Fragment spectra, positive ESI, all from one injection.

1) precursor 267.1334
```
55.0547|5 [C4H7+]
56.0500|9 [C3H6N+]
72.0811|46 [C4H10N+ loss of C9H9NO4]
74.0603|100 [C3H8NO+ loss of C10H11NO3]
86.0966|5 [C5H12N+ loss of C8H7NO4]
101.0597|6 [C5H9O2+ loss of C8H10N2O2]
120.0807|39 [C8H10N+ loss of C5H9NO4]
137.0596|32 [C8H9O2+ loss of C5H10N2O2]
164.0707|4 [C9H10NO2+ loss of C4H9NO2]
166.0862|54 [C9H12NO2+ loss of C4H7NO2]
167.0801|17
179.0700|13 [C10H11O3+ loss of C3H8N2O]
209.1283|5 [C11H17N2O2+ loss of C2H2O2]
221.1286|10 [C12H17N2O2+ loss of CH2O2]
249.1235|6 [C13H17N2O3+ loss of H2O]
250.1436|57
251.1469|11
267.1339|38 [precursor]
```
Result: [M+H]+ of C13H18N2O4; probably H-Thr-Phe-OH, CC(O)C(N)C(=O)NC(Cc1ccccc1)C(=O)O or a near isomer. Likely class: Carboxylic acids and derivatives. Confidence 0.80. RT 62 s.
Chance of each structure for C13H18N2O4 [M+H]+: H-Thr-Phe-OH, CC(O)C(N)C(=O)NC(Cc1ccccc1)C(=O)O: 0.80; not listed: 0.20

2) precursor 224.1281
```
58.0656|12 [C3H8N+ loss of C9H10O3]
79.0544|8 [C6H7+ loss of C6H11NO3]
84.0809|9 [C5H10N+ loss of C7H8O3]
86.0966|10 [C5H12N+ loss of C7H6O3]
93.0699|25 [C7H9+ loss of C5H9NO3]
108.0444|8 [C6H6NO+ loss of C6H12O2]
120.0807|100 [C8H10N+ loss of C4H8O3]
121.0649|17 [C8H9O+ loss of C4H9NO2]
121.0839|12
124.0757|10 [C7H10NO+ loss of C5H8O2]
161.1073|33
165.0546|37 [C9H9O3+ loss of C3H9N]
166.0863|52 [C9H12NO2+ loss of C3H6O]
167.0901|10
177.1022|20
178.0487|9
207.1128|89
224.1280|96 [precursor]
```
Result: Composition C12H18NO3+; not identified further. This scan alone may not settle the call. Confidence 0.97. RT 63 s.

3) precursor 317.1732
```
70.0655|59 [C4H8N+]
72.0810|56 [C4H10N+]
84.0445|20 [C4H6NO+]
84.0809|36 [C5H10N+]
86.0965|100 [C5H12N+]
102.0548|12 [C4H8NO2+]
116.0706|85 [C5H10NO2+]
129.1016|16 [C6H13N2O+ loss of C8H12O5]
130.0862|11 [C6H12NO2+ loss of C8H13NO4]
132.1017|29 [C6H14NO2+ loss of C8H11NO4]
136.0481|53
141.0657|14 [C6H9N2O2+ loss of C8H16O4]
159.0766|27 [C6H11N2O3+ loss of C8H14O3]
173.1285|38 [C8H17N2O2+ loss of C6H8O4]
187.0715|13 [C7H11N2O4+ loss of C7H14O2]
201.1237|22 [C9H17N2O3+ loss of C5H8O3]
204.1109|49
317.1703|69 [precursor]
```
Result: Ion formula probably C14H25N2O6+. Confidence 0.60. RT 63 s.

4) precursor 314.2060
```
70.0654|20 [C4H8N+]
72.0810|71 [C4H10N+]
84.0808|8 [C5H10N+]
86.0966|7 [C5H12N+]
110.0712|6 [C5H8N3+]
116.0706|100 [C5H10NO2+ loss of C10H18N2O2]
117.0741|6
156.0767|4 [C6H10N3O2+ loss of C9H18O2]
171.1491|52 [C9H19N2O+ loss of C6H9NO3]
172.1530|5
199.1440|20 [C10H19N2O2+ loss of C5H9NO2]
295.0962|4
314.2071|13 [precursor]
```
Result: [M+H]+ of C15H27N3O4; a weak lead is Val-Val-Pro, CC(C)C(N)C(=O)NC(C(=O)N1CCCC1C(=O)O)C(C)C or something close to it. Likely class: Carboxylic acids and derivatives. Confidence 0.60. RT 63 s.
Chance of each structure for C15H27N3O4 [M+H]+: Val-Val-Pro, CC(C)C(N)C(=O)NC(C(=O)N1CCCC1C(=O)O)C(C)C: 0.60; not listed: 0.40

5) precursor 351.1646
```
70.0654|40 [C4H8N+]
72.0811|50 [C4H10N+]
75.0555|31 [C2H7N2O+]
84.0445|19 [C4H6NO+]
84.0809|46 [C5H10N+]
86.0965|48 [C5H12N+]
116.0706|65 [C5H10NO2+]
120.0807|100 [C8H10N+]
127.0392|15 [C6H7O3+]
129.1023|18 [C6H13N2O+]
136.0756|42 [C8H10NO+]
162.0549|77 [C9H8NO2+ loss of C7H15N3O3]
190.0493|20 [C10H8NO3+ loss of C6H15N3O2]
207.1129|30 [C11H15N2O2+ loss of C5H8N2O3]
219.1502|22 [C13H19N2O+ loss of C3H4N2O4]
234.1247|21
255.1314|15
333.1444|25
```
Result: [M+H]+ of C16H22N4O5; a weak lead is Gly-Gln-Phe, NCC(=O)NC(CCC(N)=O)C(=O)NC(Cc1ccccc1)C(=O)O or something close to it. Confidence 0.51. RT 64 s.
Chance of each structure for C16H22N4O5 [M+H]+: Gly-Gln-Phe, NCC(=O)NC(CCC(N)=O)C(=O)NC(Cc1ccccc1)C(=O)O: 0.41; Gly-Phe-Gln, NCC(=O)NC(Cc1ccccc1)C(=O)NC(CCC(N)=O)C(=O)O: 0.04; not listed: 0.55

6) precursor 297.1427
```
60.0448|10 [C2H6NO+]
70.0654|28 [C4H8N+]
72.0812|19 [C4H10N+]
84.0444|13 [C4H6NO+]
84.0808|47 [C5H10N+]
86.0966|45 [C5H12N+]
87.0998|14
114.0664|17
116.0705|21 [C5H10NO2+ loss of C9H11NO3]
120.0807|16 [C8H10N+ loss of C6H11NO5]
122.0711|11
130.0862|15 [C6H12NO2+ loss of C8H9NO3]
136.0617|100
164.0933|31
182.1284|12
183.1321|22
209.1284|12 [C11H17N2O2+ loss of C3H4O3]
297.1429|57 [precursor]
```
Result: Ion C14H21N2O5+, likely [M+H]+ of C14H20N2O5; structure open. This scan alone may not settle the call. Confidence 0.70. RT 64 s.
Chance of each structure: CC(=O)NC(CCCCn1cc(O)c(=O)cc1C)C(=O)O as [M+H]+ (in silico): 0.04; CC(=O)NC(CCCCn1ccc(=O)c(O)c1C)C(=O)O as [M+H]+ (in silico): 0.03; CC(=O)NC(CCCC[n+]1cc(O)cc(CO)c1)C(=O)O as [M]+: 0.03; not listed: 0.90

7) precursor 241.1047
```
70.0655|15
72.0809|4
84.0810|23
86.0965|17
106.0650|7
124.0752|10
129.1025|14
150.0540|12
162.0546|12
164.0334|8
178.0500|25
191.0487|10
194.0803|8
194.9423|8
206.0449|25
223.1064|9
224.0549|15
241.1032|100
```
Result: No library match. No formula scored well. By mass alone: 129.1025 C6H13N2O+, 106.0650 C7H8N+, 86.0965 C5H12N+, 84.0810 C5H10N+, 72.0809 C4H10N+, 70.0655 C4H8N+. RT 65 s.

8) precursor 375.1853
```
70.0654|56 [C4H8N+]
72.0811|53 [C4H10N+]
84.0445|20 [C4H6NO+]
84.0810|43 [C5H10N+]
86.0965|100 [C5H12N+]
88.0395|17 [C3H6NO2+]
102.0550|27 [C4H8NO2+]
110.0710|17 [C5H8N3+]
116.0707|54 [C5H10NO2+]
127.0501|21 [C5H7N2O2+]
129.1022|18 [C6H13N2O+]
132.1018|42 [C6H14NO2+]
143.1174|17 [C7H15N2O+]
173.0559|16 [C6H9N2O4+]
179.0339|20 [C9H7O4+ loss of C6H20N4O3]
201.1221|27
203.1392|32 [C9H19N2O3+ loss of C6H8N2O4]
213.1239|17 [C10H17N2O3+ loss of C5H10N2O4]
```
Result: Ion C15H27N4O7+, likely [M+H]+ of C15H26N4O7; structure open. This scan alone may not settle the call. Confidence 0.79. RT 66 s.

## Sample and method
Organism or sample type: Mus musculus
MS platform: Q Exactive
Preparation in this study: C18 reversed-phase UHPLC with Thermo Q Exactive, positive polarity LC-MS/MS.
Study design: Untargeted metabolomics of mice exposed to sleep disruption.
Treatment: sleep disruption (group not specified)
Strain: C57BL/6N
Method: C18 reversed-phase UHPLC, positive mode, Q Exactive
Title: ONR MouseStudy
